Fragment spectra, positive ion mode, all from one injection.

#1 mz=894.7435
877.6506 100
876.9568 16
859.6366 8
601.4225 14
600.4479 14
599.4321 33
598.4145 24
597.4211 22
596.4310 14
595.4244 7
Composition C57H98NO6+; not identified further. The selected precursor is its M+2 isotope peak. Observed at 1562 s.

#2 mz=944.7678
927.6635 45
909.6829 4
647.4586 25
623.4612 9
601.4864 4
599.4661 100 C38H63O5+
597.4886 15 C39H65O4+
337.2489 4
Ion formula probably C61H102NO6+. Observed at 1582 s.

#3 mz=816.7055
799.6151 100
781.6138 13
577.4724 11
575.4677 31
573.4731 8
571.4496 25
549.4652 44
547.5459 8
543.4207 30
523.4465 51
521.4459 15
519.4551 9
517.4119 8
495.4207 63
Ion formula probably C51H94NO6+. Some main peaks are unassigned, so the spectrum may be mixed. Observed at 1585 s.

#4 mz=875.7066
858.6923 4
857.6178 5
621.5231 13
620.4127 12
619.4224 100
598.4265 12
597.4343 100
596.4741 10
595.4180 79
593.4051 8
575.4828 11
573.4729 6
Composition C55H96NaO6+; not identified further. This scan alone may not settle the call. Some main peaks are unassigned, so the spectrum may be mixed. Observed at 1612 s.

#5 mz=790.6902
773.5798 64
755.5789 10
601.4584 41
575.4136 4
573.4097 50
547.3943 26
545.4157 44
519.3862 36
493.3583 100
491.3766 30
Composition C49H92NO6+; not identified further. This scan alone may not settle the call. Some main peaks are unassigned, so the spectrum may be mixed. Observed at 1560 s.

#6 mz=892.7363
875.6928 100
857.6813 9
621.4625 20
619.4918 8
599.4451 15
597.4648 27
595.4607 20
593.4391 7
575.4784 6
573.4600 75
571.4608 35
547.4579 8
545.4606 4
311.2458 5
Ion formula probably C57H98NO6+. Observed at 1570 s.

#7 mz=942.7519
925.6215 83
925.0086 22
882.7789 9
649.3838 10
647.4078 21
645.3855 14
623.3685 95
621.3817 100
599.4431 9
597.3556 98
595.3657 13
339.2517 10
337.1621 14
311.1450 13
Ion formula probably C61H100NO6+. Some main peaks are unassigned, so the spectrum may be mixed. Observed at 1568 s.

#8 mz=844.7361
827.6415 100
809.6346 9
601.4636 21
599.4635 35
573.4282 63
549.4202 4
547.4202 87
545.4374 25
Ion formula probably C53H98NO6+. Some main peaks are unassigned, so the spectrum may be mixed. Observed at 1597 s.

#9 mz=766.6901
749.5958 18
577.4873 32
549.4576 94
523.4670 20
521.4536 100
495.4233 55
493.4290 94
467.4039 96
Composition C47H92NO6+; not identified further. Observed at 1590 s.

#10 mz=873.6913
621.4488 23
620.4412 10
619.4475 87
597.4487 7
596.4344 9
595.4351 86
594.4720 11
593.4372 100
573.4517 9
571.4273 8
Ion formula probably C55H94NaO6+. This scan alone may not settle the call. Observed at 1578 s.

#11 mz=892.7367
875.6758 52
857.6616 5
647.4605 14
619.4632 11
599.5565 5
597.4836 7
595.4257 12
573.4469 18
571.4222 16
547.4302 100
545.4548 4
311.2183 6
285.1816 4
Ion formula probably C57H98NO6+. Some main peaks are unassigned, so the spectrum may be mixed. Observed at 1581 s.

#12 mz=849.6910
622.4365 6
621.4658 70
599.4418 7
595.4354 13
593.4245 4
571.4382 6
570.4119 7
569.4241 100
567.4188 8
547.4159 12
Composition C53H94NaO6+; not identified further. This scan alone may not settle the call. Observed at 1601 s.

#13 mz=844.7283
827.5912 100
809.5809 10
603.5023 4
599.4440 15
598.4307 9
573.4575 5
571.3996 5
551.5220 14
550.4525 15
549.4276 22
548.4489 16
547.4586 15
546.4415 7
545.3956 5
Ion formula probably C53H96NO6+. The selected precursor is its M+2 isotope peak. Observed at 1583 s.

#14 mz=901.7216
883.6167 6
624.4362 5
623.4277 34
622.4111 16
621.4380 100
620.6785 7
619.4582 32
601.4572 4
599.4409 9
Composition C57H98NaO6+; not identified further. This scan alone may not settle the call. Observed at 1608 s.

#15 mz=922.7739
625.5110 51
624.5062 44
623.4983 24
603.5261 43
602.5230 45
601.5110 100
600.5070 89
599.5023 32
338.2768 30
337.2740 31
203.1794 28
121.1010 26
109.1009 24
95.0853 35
Ion formula probably C59H102NO6+. The selected precursor is its M+2 isotope peak. Observed at 1599 s.

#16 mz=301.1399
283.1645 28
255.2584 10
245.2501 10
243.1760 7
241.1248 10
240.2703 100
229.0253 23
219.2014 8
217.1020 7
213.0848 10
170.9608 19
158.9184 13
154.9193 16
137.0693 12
Ion formula probably C16H22NaO4+. This scan alone may not settle the call. Observed at 1564 s.

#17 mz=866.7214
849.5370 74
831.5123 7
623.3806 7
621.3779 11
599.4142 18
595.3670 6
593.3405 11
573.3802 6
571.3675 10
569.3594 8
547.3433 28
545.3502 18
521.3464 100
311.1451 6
Ion formula probably C55H96NO6+. Some main peaks are unassigned, so the spectrum may be mixed. Observed at 1572 s.

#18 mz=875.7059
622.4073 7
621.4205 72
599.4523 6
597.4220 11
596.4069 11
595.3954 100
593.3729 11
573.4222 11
Composition C55H96NaO6+; not identified further. This scan alone may not settle the call. Observed at 1603 s.

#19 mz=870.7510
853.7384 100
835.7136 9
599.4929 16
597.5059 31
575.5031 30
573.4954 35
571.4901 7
Ion formula probably C55H100NO6+. This scan alone may not settle the call. Observed at 1607 s.

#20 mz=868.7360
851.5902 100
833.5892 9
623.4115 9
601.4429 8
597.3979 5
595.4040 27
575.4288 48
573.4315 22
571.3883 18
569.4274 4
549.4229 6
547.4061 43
Ion formula probably C55H98NO6+. Some main peaks are unassigned, so the spectrum may be mixed. Observed at 1592 s.

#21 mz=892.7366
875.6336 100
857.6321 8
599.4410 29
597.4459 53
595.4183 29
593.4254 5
Ion formula probably C57H98NO6+. Some main peaks are unassigned, so the spectrum may be mixed. Observed at 1561 s.

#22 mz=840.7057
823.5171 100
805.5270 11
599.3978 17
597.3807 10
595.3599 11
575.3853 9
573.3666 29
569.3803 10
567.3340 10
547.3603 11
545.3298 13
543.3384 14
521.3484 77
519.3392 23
Ion formula probably C53H94NO6+. Some main peaks are unassigned, so the spectrum may be mixed. Observed at 1562 s.

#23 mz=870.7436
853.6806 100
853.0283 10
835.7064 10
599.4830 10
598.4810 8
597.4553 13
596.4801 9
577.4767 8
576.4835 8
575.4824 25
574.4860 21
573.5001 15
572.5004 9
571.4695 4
Ion formula probably C55H98NO6+. The selected precursor is its M+2 isotope peak. Observed at 1585 s.

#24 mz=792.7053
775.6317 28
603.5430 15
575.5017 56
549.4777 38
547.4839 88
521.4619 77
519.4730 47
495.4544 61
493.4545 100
Composition C49H94NO6+; not identified further. Observed at 1592 s.

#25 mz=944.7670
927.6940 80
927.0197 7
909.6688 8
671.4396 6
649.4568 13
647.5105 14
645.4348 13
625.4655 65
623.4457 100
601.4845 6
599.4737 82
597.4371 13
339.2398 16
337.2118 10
Ion formula probably C61H102NO6+. Some main peaks are unassigned, so the spectrum may be mixed. Observed at 1592 s.

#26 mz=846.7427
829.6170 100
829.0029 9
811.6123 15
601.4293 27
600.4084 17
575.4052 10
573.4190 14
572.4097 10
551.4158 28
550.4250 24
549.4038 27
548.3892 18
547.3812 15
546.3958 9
Composition C53H98NO6+; not identified further. The selected precursor is its M+2 isotope peak. Observed at 1608 s.

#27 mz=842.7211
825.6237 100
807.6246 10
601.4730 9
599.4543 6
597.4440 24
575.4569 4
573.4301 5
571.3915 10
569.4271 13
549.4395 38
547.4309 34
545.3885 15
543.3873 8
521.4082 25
Ion formula probably C53H96NO6+. Some main peaks are unassigned, so the spectrum may be mixed. Observed at 1585 s.

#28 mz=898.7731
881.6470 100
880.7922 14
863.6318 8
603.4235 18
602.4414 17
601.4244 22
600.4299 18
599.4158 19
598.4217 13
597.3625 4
Ion formula probably C57H102NO6+. The selected precursor is its M+2 isotope peak. Observed at 1614 s.

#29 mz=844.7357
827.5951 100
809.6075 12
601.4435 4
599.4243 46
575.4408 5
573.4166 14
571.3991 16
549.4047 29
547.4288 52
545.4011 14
Ion formula probably C53H98NO6+. Some main peaks are unassigned, so the spectrum may be mixed. Observed at 1605 s.

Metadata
Species: Homo sapiens
Mass spectrometer: LTQ Velos ETD
Sample: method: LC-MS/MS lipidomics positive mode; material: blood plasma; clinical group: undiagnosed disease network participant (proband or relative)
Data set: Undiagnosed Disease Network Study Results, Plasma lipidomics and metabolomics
